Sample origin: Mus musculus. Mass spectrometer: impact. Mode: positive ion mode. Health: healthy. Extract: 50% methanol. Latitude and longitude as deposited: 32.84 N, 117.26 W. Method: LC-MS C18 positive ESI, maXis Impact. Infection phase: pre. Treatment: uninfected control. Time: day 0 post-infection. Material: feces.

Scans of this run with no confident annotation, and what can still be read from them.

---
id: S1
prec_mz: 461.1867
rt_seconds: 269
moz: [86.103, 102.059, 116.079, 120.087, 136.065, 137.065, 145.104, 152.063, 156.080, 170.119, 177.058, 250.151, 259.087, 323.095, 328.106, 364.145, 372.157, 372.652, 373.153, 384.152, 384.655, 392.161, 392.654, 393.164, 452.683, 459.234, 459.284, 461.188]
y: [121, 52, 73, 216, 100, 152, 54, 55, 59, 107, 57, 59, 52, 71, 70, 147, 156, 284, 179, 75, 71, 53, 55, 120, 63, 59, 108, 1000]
Not annotated.

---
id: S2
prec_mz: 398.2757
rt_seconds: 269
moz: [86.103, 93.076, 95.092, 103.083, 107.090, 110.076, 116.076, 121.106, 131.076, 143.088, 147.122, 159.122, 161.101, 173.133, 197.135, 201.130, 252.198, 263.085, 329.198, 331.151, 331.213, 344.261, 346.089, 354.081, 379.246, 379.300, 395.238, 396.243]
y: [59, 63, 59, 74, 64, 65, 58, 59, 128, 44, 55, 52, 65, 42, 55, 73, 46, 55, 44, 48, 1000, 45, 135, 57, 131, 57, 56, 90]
Likely formula C18H36O8 ([M+NH4]+, ion C18H40NO8+). Another ion of the same compound would help confirm this.

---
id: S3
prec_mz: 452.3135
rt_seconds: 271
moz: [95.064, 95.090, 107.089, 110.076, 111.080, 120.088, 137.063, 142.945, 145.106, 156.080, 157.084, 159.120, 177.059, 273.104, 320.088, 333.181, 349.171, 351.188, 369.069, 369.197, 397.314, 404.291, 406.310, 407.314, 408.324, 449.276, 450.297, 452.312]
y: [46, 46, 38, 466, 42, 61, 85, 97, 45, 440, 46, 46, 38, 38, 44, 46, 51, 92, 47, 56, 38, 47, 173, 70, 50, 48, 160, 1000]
Ion formula C24H42N3O5+; adduct and structure open. A better scan would help confirm this.
